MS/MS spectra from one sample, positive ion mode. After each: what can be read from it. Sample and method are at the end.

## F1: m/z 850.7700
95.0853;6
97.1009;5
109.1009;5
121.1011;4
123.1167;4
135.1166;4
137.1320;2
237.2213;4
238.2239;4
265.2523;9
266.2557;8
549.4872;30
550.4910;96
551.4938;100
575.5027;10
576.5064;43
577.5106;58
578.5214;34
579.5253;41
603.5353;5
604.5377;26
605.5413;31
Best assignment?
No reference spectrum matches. No confident formula. By mass alone: 109.1009 C8H13+, 95.0853 C7H11+. Observed at 27.7 min.

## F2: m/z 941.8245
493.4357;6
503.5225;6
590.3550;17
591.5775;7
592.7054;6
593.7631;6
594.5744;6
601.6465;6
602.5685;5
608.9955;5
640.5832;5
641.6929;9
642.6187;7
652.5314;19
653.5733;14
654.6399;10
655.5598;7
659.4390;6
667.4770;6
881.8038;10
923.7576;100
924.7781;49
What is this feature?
Composition C59H109N2O6+; not identified further. This ion alone may not settle the call. Observed at 27.8 min.

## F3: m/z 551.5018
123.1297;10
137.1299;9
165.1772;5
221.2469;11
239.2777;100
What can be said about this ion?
Best ion formula, uncertain: C35H67O4+. Observed at 27.8 min.

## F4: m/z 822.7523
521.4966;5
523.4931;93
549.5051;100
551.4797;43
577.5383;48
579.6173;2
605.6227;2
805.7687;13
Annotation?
Best ion formula, uncertain: C51H100NO6+. A better scan would help confirm this. Observed at 27.9 min.

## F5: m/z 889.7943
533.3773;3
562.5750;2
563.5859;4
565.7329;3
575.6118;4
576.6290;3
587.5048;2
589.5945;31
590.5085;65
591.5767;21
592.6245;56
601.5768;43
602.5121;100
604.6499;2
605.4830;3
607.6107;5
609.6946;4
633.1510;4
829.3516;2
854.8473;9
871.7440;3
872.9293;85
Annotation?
Best ion formula, uncertain: C55H105N2O6+. This ion alone may not settle the call. Observed at 27.9 min.

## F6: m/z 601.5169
93.0696;17 <C7H9+>
95.0852;61 <C7H11+>
97.1009;18 <C7H13+>
107.0853;15 <C8H11+>
109.1010;39 <C8H13+>
111.1166;9 <C8H15+>
121.1011;35 <C9H13+>
123.1167;22 <C9H15+>
133.1012;9 <C10H13+>
135.1168;31 <C10H15+>
137.1324;11 <C10H17+>
147.1169;8 <C11H15+>
149.1325;17 <C11H17+>
161.1324;8 <C12H17+>
163.1481;12 <C12H19+>
175.1481;8 <C13H19+>
245.2262;8 <C18H29+>
247.2419;8 <C18H31+>
263.2368;21 <C18H31O+>
265.2525;15 <C18H33O+>
545.4931;7 <C36H65O3+ (C3H4O lost)>
601.5185;100 <precursor>
What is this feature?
C39H69O4+; most likely C39H70O5 as [M+H-H2O]+. No structure assigned. (p = 0.85). Observed at 27.9 min.

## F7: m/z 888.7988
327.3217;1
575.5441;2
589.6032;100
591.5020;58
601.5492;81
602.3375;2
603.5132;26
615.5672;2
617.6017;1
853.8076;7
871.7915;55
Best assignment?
Best ion formula, uncertain: C56H106NO6+. Observed at 27.9 min.

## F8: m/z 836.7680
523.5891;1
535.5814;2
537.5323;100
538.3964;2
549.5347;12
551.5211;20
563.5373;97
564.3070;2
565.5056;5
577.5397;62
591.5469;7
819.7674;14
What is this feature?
Best ion formula, uncertain: C52H102NO6+. A better scan would help confirm this. Observed at 28.0 min.

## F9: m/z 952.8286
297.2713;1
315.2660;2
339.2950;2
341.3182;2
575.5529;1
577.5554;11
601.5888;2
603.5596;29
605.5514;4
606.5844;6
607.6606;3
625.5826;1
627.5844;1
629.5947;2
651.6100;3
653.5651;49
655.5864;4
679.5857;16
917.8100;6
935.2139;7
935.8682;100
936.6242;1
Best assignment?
Composition C61H110NO6+; not identified further. A better scan would help confirm this. Observed at 28.0 min.

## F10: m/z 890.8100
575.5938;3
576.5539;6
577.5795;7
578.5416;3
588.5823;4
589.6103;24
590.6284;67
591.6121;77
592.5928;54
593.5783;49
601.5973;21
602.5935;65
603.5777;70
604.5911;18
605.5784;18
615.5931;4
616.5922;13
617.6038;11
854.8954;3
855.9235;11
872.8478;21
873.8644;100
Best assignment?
Best ion formula, uncertain: C56H106NO6+. The selected precursor is its M+2 isotope peak. Observed at 28.0 min.

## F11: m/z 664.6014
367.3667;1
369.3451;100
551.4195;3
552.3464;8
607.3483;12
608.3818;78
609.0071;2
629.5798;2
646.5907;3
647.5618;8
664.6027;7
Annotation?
Best ion formula, uncertain: C45H78NO2+. Much of the strong signal is not assigned to this ion. Observed at 28.1 min.

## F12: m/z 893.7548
95.0853;2 <C7H11+>
109.1011;2 <C8H13+>
264.2685;15
265.2528;2 <C18H33O+>
589.5195;11 <C38H69O4+>
590.5225;3
591.5353;10 <C38H71O4+>
592.5385;3
601.5190;9 <C39H69O4+>
602.5226;3
603.5342;2 <C39H71O4+>
611.5008;12
612.5045;4
613.5163;10
614.5205;3
614.6235;3
615.5344;2 <C40H71O4+>
623.5013;12 <C39H68NaO4+>
624.5048;4
625.5162;2
637.5170;2 <C40H70NaO4+>
893.7575;100 <precursor>
Identity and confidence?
Composition C56H102NaO6+; not identified further. Likely class: Glycerolipids. (p = 0.96). Observed at 28.1 min.

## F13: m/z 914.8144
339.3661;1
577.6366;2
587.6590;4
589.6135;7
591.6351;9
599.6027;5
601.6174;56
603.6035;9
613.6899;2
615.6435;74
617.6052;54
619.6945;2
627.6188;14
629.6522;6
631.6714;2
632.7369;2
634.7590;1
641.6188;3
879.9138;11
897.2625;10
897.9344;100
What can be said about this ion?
Best ion formula, uncertain: C58H108NO6+. Observed at 28.1 min.

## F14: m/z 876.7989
577.6295;100 <C40H81O+>
578.4474;9
603.6295;60
604.5233;5
859.8861;14
860.8570;2
Identity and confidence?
Best ion formula, uncertain: C55H106NO6+. (p = 0.76). Observed at 28.2 min.

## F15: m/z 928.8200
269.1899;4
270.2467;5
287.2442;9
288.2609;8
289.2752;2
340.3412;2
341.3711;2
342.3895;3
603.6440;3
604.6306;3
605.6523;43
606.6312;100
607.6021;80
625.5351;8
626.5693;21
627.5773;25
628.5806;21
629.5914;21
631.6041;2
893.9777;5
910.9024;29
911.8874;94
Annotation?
Best ion formula, uncertain: C59H108NO6+. Likely class: Glycerolipids. The selected precursor is its M+2 isotope peak. (p = 0.89). Observed at 28.2 min.

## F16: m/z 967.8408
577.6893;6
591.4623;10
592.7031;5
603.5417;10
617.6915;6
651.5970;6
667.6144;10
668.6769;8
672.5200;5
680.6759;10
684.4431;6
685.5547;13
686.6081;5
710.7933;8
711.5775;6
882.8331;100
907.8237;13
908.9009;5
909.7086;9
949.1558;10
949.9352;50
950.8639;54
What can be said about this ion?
Best ion formula, uncertain: C61H111N2O6+. This ion alone may not settle the call. Observed at 28.2 min.

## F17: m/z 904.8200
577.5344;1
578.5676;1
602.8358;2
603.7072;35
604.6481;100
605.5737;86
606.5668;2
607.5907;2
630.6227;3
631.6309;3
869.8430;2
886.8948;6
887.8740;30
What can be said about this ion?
Best ion formula, uncertain: C57H108NO6+. The selected precursor is its M+2 isotope peak. Observed at 28.2 min.

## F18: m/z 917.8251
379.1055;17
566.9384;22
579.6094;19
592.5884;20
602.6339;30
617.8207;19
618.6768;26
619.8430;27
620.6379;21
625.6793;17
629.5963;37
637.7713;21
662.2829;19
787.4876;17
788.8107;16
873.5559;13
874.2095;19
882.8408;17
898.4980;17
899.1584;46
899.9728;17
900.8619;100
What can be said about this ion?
Best ion formula, uncertain: C57H109N2O6+. This ion alone may not settle the call. Observed at 28.2 min.

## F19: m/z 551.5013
93.0694;1
95.0852;53 <C7H11+>
97.1009;16 <C7H13+>
99.0800;1
99.1165;1
109.1010;38 <C8H13+>
111.1167;6 <C8H15+>
123.1167;23 <C9H15+>
125.1323;4 <C9H17+>
137.1325;11 <C10H17+>
139.1477;1
151.1481;5 <C11H19+>
165.1639;4 <C12H21+>
179.1793;2
211.2063;1
221.2261;5 <C16H29+>
239.2369;29 <C16H31O+>
257.2442;1
313.2749;1
551.5034;100 <precursor>
Identity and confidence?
Composition C35H67O4+; not identified further. (p = 1.00). Observed at 28.3 min.

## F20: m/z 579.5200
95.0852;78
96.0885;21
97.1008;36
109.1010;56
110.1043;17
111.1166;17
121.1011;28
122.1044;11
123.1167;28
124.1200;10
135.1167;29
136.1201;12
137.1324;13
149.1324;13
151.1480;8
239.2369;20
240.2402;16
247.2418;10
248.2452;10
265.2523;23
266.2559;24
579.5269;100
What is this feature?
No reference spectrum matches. No confident formula. By mass alone: 151.1480 C11H19+, 149.1324 C11H17+, 137.1324 C10H17+, 135.1167 C10H15+, 123.1167 C9H15+, 121.1011 C9H13+, 111.1166 C8H15+, 109.1010 C8H13+, 97.1008 C7H13+, 95.0852 C7H11+. Observed at 28.3 min.

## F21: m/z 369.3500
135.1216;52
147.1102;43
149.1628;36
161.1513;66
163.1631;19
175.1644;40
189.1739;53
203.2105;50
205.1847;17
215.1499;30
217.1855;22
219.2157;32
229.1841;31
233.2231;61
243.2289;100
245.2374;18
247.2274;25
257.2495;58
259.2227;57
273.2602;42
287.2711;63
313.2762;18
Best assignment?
Best ion formula, uncertain: C27H45+. A better scan would help confirm this. Much of the strong signal is not assigned to this ion. Observed at 28.3 min.

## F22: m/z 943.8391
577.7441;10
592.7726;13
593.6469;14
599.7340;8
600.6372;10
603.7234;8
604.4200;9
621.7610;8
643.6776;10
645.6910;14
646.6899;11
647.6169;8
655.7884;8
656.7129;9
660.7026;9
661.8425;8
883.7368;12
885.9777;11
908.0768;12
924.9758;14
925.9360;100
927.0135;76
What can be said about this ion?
Best ion formula, uncertain: C59H111N2O6+. This ion alone may not settle the call. Much of the strong signal is not assigned to this ion. Observed at 28.3 min.

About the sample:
Organism: Homo sapiens
Acquired on: LTQ Velos ETD
Material: blood plasma
Method: LC-MS/MS lipidomics positive mode
Clinical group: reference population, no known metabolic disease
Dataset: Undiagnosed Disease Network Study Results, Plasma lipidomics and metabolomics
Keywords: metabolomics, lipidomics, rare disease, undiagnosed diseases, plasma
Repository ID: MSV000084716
